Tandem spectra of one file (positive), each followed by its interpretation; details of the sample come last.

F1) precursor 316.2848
95.0877 / 100.0%
245.2266 / 92.8% [C18H29+ (H9NO3 lost)]
81.0709 / 91.1% [C6H9+]
109.1006 / 81.5% [C8H13+]
298.2756 / 76.5% [C18H36NO2+ (H2O lost)]
67.0560 / 72.4% [C5H7+]
281.2483 / 70.5% [C18H33O2+ (H2O + NH3 lost)]
133.1021 / 59.2% [C10H13+]
83.0858 / 56.3% [C6H11+]
69.0715 / 53.2% [C5H9+]
263.2358 / 49.3% [C18H31O+ (2 H2O + NH3 lost)]
71.0873 / 45.2%
55.0565 / 44.9%
253.2514 / 42.9% [C17H33O+ (CH5NO2 lost)]
93.0706 / 42.7% [C7H9+]
79.0558 / 40.5% [C6H7+]
161.1310 / 38.4%
137.1308 / 35.5%
189.1608 / 35.4%
121.1028 / 32.2% [C9H13+]
119.0877 / 31.9%
91.0545 / 31.2% [C7H7+]
123.0775 / 31.2%
97.1005 / 31.0% [C7H13+]
179.1803 / 28.1%
57.0739 / 27.4%
280.2656 / 27.3% [C18H34NO+ (2 H2O lost)]
107.0866 / 26.7% [C8H11+]
Best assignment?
Ion formula C18H38NO3+; adduct and structure open. Likely class: Fatty Acyls. Estimated probability 1.00. RT 6.4 min.

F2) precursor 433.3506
379.3222 / 100.0% [C24H43O3+ (3 H2O lost)]
361.3169 / 51.8%
133.0666 / 44.1% [C9H9O+]
119.0863 / 32.8% [C9H11+]
253.1847 / 28.9%
81.0699 / 25.3% [C6H9+]
121.1017 / 24.4% [C9H13+]
343.2923 / 24.3%
135.0801 / 23.3% [C9H11O+]
163.1445 / 20.5%
95.0868 / 17.7% [C7H11+]
105.0708 / 16.5% [C8H9+]
147.0797 / 15.9% [C10H11O+]
213.1481 / 13.3% [C12H21O3+]
135.1154 / 11.7%
91.0547 / 11.6% [C7H7+]
361.2879 / 11.5%
133.1017 / 9.3% [C10H13+]
201.1632 / 8.6% [C15H21+]
107.0879 / 8.4%
187.1482 / 8.3% [C14H19+]
397.3415 / 8.1%
67.0566 / 7.4%
107.0488 / 6.3% [C7H7O+]
55.0567 / 6.0%
185.1277 / 5.5%
175.1441 / 5.3%
173.1320 / 5.3% [C13H17+]
Identity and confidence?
Tentative composition C24H49O6+. A better scan would help confirm this. Estimated probability 0.71. RT 6.6 min.
Ranked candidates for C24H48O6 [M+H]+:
13% Tetrasclerol F, CCCCCCCCCC(O)C(O)CCC(O)C(O)CCCCCCCCC(=O)O
87% something else

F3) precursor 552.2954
163.0752 / 100.0% [C10H11O2+]
133.0644 / 78.1% [C9H9O+]
552.2997 / 70.9% [C32H42NO7+ precursor]
107.0500 / 46.1% [C7H7O+]
147.0804 / 42.6% [C10H11O+]
145.0652 / 36.8% [C10H9O+]
325.1444 / 30.2% [C20H21O4+]
223.1325 / 29.4% [C13H19O3+]
105.0697 / 27.6% [C8H9+]
159.0799 / 23.3% [C11H11O+]
269.1171 / 23.2% [C17H17O3+]
181.0876 / 22.1% [C10H13O3+]
121.0668 / 20.2%
171.0791 / 18.5%
517.2525 / 17.9%
307.1359 / 16.2% [C20H19O3+]
119.0513 / 15.4%
189.0903 / 15.4% [C12H13O2+]
295.1296 / 15.3%
219.0993 / 13.7%
265.1251 / 13.4% [C18H17O2+]
267.1078 / 12.9%
161.0957 / 12.4% [C11H13O+]
289.1249 / 12.3% [C20H17O2+]
343.1540 / 12.2% [C20H23O5+]
117.0924 / 11.8% [C6H13O2+]
475.2126 / 11.5% [C29H31O6+ (C3H11NO lost)]
457.1863 / 11.3%
Best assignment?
Tentative composition C32H42NO7+. Estimated probability 0.80. RT 6.5 min.

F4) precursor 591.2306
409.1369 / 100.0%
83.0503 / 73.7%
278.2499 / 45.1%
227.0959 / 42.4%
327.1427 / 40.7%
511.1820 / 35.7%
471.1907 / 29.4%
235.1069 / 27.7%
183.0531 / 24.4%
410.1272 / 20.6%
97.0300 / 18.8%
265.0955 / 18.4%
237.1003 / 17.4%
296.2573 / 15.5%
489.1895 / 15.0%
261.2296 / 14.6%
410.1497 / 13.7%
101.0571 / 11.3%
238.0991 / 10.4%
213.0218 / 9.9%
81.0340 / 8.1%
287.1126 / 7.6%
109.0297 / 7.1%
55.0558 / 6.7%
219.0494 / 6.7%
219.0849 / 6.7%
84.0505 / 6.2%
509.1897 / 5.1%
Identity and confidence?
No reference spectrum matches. No confident formula. Small ions: 97.0300 C5H5O2+, 55.0558 C4H7+. RT 6.5 min.

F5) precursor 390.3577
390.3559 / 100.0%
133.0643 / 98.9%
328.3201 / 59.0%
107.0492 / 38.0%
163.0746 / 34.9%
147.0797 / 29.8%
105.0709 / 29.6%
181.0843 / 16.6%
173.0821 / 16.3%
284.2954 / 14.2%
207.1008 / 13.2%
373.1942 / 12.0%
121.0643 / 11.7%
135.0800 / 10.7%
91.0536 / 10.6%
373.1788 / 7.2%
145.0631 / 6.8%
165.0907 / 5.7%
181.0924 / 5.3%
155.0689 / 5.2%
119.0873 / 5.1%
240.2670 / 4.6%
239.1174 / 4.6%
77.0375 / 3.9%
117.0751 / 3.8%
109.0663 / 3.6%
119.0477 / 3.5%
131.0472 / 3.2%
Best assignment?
Tentative composition C22H48NO4+. RT 6.5 min.

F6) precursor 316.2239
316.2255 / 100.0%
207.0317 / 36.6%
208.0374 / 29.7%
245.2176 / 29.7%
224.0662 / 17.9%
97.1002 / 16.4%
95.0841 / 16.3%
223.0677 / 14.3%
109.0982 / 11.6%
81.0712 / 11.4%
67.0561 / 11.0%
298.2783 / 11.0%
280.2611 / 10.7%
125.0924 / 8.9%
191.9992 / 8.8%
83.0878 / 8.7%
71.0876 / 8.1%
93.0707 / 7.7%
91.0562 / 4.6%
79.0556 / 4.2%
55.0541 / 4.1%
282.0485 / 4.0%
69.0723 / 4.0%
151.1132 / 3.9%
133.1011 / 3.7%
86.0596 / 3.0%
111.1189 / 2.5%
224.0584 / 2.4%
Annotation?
Tentative composition C18H31NNaO2+. Another ion of the same compound would help confirm this. Some main peaks are unassigned, so the spectrum may be mixed. RT 6.6 min.

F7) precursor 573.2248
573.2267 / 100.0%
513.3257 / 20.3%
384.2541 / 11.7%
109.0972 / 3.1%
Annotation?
Tentative composition C32H38KO7+. Another ion of the same compound would help confirm this. RT 6.5 min.

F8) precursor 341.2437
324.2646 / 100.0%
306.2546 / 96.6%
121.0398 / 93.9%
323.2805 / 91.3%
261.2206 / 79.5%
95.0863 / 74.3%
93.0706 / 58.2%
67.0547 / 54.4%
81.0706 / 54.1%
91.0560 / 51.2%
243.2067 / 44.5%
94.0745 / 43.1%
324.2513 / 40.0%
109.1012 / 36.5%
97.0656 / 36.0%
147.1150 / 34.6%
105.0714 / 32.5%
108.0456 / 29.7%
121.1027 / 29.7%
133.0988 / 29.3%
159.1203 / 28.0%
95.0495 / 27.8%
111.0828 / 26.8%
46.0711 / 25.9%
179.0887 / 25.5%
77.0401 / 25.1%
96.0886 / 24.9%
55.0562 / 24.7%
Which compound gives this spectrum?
Tentative composition C18H33N2O4+. A better scan would help confirm this. RT 6.5 min.

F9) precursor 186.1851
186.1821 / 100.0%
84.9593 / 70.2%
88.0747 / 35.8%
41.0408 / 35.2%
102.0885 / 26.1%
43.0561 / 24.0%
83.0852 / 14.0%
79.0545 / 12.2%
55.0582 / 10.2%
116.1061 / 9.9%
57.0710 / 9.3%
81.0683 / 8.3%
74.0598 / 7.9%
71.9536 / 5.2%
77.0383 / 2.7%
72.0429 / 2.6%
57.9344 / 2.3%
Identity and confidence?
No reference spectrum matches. No confident formula. Small ions: 88.0747 C4H10NO+, 83.0852 C6H11+, 74.0598 C3H8NO+, 57.0710 C4H9+. RT 6.6 min.

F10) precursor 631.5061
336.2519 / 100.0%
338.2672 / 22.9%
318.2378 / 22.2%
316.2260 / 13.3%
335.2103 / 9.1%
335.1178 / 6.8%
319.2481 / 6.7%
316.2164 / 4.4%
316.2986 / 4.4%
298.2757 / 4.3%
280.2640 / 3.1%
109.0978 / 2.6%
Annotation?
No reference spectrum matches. Formula candidates: C38H67N2O5+, score 0.09. RT 6.4 min.

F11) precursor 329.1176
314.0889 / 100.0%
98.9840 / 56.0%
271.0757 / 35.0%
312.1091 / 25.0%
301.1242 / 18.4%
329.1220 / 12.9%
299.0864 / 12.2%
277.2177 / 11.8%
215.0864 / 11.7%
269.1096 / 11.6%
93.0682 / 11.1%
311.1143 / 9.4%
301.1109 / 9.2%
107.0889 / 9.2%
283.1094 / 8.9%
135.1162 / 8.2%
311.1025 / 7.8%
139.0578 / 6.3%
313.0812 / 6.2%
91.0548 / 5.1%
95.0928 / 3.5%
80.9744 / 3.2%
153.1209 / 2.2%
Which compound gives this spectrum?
Tentative composition C22H17O3+. A better scan would help confirm this. Some main peaks are unassigned, so the spectrum may be mixed. RT 6.4 min.

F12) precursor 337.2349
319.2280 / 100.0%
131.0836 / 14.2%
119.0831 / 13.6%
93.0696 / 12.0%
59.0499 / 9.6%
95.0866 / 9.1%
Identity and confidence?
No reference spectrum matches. Formula candidates: C20H33O4+, score 0.63; C18H34NaO4+, score 0.23. Top candidate: [M+H]+ of C20H32O4. If C20H33O4+: assigned ions: 319.2280 C20H31O3+, 95.0866 C7H11+, 93.0696 C7H9+, 59.0499 C3H7O+. RT 6.4 min.

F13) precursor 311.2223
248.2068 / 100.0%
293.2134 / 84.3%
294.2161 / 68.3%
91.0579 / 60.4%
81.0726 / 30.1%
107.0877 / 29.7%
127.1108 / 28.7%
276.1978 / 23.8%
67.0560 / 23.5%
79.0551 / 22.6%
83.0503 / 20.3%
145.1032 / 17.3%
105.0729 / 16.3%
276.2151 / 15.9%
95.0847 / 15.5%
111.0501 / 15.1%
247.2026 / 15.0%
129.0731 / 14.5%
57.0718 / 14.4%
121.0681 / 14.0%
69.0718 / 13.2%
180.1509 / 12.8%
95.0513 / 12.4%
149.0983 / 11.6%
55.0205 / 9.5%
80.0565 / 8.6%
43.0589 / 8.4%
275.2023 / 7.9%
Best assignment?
C18H31O4+; most likely C18H30O4 as [M+H]+. No structure assigned. Some main peaks are unassigned, so the spectrum may be mixed. RT 6.4 min.

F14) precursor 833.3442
245.1032 / 100.0% [C11H17O6+]
489.1955 / 41.2% [C22H33O12+]
227.0906 / 39.5% [C11H15O5+]
327.1408 / 31.5% [C23H19O2+]
471.1852 / 30.3% [C22H31O11+]
83.0495 / 25.9% [C5H7O+]
209.0810 / 23.1% [C11H13O4+]
507.1909 / 9.9%
101.0599 / 8.8% [C5H9O2+]
389.1377 / 8.1% [C24H21O5+]
507.2280 / 7.9%
453.1712 / 7.5% [C29H25O5+]
309.1320 / 7.2% [C16H21O6+]
571.2318 / 6.3%
227.1113 / 6.2% [C8H19O7+]
235.0560 / 4.5%
553.2455 / 4.1% [C24H41O14+]
471.1661 / 3.8%
453.1954 / 3.7%
815.2989 / 3.3%
353.1144 / 3.3%
353.1295 / 3.3%
571.2110 / 2.8%
235.0485 / 2.7%
127.0384 / 2.6%
109.0265 / 2.4%
311.1181 / 2.1%
What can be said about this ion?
Tentative composition C38H57O20+. Estimated probability 0.79. RT 6.5 min.

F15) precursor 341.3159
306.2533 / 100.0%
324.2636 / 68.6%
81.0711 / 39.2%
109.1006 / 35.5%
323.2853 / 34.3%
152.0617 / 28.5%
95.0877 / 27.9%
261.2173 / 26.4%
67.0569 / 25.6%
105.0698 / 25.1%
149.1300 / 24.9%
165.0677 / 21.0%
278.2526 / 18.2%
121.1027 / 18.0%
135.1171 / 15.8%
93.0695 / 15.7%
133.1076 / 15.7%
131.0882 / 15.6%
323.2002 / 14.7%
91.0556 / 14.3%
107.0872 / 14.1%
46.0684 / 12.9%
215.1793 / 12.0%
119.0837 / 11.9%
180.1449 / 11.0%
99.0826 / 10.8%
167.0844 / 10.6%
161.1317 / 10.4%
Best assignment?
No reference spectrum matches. No confident formula. Small ions: 121.1027 C9H13+, 107.0872 C8H11+, 81.0711 C6H9+. RT 6.4 min.

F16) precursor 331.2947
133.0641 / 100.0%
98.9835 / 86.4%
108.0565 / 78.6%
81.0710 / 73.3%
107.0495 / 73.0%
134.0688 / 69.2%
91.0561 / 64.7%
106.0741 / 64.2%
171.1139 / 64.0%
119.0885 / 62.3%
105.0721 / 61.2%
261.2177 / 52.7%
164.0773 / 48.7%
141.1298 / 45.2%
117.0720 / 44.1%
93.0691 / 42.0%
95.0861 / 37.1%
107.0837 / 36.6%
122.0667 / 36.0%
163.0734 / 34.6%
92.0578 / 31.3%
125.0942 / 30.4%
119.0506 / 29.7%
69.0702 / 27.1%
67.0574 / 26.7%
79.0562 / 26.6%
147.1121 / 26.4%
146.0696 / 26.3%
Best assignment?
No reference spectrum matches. No confident formula. Small ions: 147.1121 C6H15N2O2+, 95.0861 C7H11+, 81.0710 C6H9+, 69.0702 C5H9+. RT 6.4 min.

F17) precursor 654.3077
654.3048 / 100.0% [C39H44NO8+ precursor]
163.0753 / 15.2% [C10H11O2+]
145.0651 / 11.1% [C10H9O+]
636.3271 / 10.3%
107.0501 / 9.7% [C7H7O+]
325.1391 / 8.3%
147.0829 / 5.9%
469.2122 / 5.9%
159.0815 / 5.5% [C11H11O+]
619.4172 / 5.4%
133.0639 / 4.0% [C9H9O+]
131.0858 / 3.7% [C10H11+]
239.1098 / 3.3%
295.1243 / 2.8%
293.1120 / 2.8%
157.0885 / 2.7%
251.1137 / 2.6% [C10H19O7+]
121.0640 / 2.4% [C8H9O+]
207.0971 / 2.3%
207.1077 / 2.3%
351.1570 / 2.0% [C22H23O4+]
133.0755 / 1.9%
129.0738 / 1.8%
119.0529 / 1.8%
187.0740 / 1.5% [C12H11O2+]
171.0819 / 1.4% [C12H11O+]
143.0883 / 1.3%
469.1939 / 1.2%
Which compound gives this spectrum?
Tentative composition C39H44NO8+. A better scan would help confirm this. Estimated probability 0.76. RT 6.5 min.

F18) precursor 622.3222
209.0798 / 100.0% [C11H13O4+]
293.1385 / 79.1% [C16H21O5+]
191.0680 / 17.9%
177.0516 / 16.3%
181.0842 / 15.6%
191.0778 / 13.0%
453.1960 / 12.3%
171.1167 / 7.6% [C13H15+]
311.1400 / 5.1%
193.0849 / 4.0%
149.0575 / 3.5%
85.0651 / 2.7%
Annotation?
[M+NH4]+ of C32H44O11; a weak lead is COc1cc(C(O)C(COC(=O)CC(C)C)Oc2c(OC)cc(C=CCOC(=O)CC(C)C)cc2OC)cc(OC)c1O or something close to it. Estimated probability 0.50. RT 6.6 min.
Ranked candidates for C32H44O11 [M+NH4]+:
34% COc1cc(C(O)C(COC(=O)CC(C)C)Oc2c(OC)cc(C=CCOC(=O)CC(C)C)cc2OC)cc(OC)c1O
3% COc1cc(C(OC(=O)CC(C)C)C(C)Oc2c(OC)cc(C(O)C(C)OC(=O)CC(C)C)cc2OC)cc2c1OCO2 (in silico)
63% something else

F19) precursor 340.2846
305.2459 / 100.0% [C20H33O2+ (H2O + NH3 lost)]
323.2603 / 49.3% [C20H35O3+ (NH3 lost)]
95.0907 / 15.5%
105.0703 / 12.8% [C8H9+]
81.0718 / 12.5%
133.1010 / 10.9% [C10H13+]
67.0552 / 10.2% [C5H7+]
91.0572 / 10.0%
79.0547 / 9.3% [C6H7+]
95.0469 / 8.8%
305.2768 / 8.7%
83.0898 / 8.2%
184.1405 / 8.1%
57.0714 / 7.2% [C4H9+]
107.0836 / 6.7%
179.1394 / 6.7%
166.1247 / 6.4% [C10H16NO+]
119.0891 / 5.5%
322.2699 / 5.4%
179.1521 / 5.4%
93.0674 / 4.8%
121.0992 / 4.4%
73.0300 / 4.3% [C3H5O2+]
69.0729 / 4.2%
161.1302 / 3.8%
83.0515 / 3.6%
77.0411 / 3.5%
135.0811 / 3.5%
Annotation?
C20H38NO3+; most likely C20H34O3 as [M+NH4]+. No structure assigned. Estimated probability 0.94. RT 6.5 min.
Ranked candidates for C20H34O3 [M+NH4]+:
10% 9-(5-heptylfuran-2-yl)nonanoic acid, CCCCCCCc1ccc(CCCCCCCCC(=O)O)o1
6% 9-(5-hexyl-3-methylfuran-2-yl)nonanoic acid, CCCCCCc1cc(C)c(CCCCCCCCC(=O)O)o1
84% something else

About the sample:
Source given for the study: unidentified soil organisms
Mass spectrometer: TripleTOF 5600
Method: positive mode, TripleTOF 5600
Material: soil
Study: Nitrogen deposition soil samples
Accession: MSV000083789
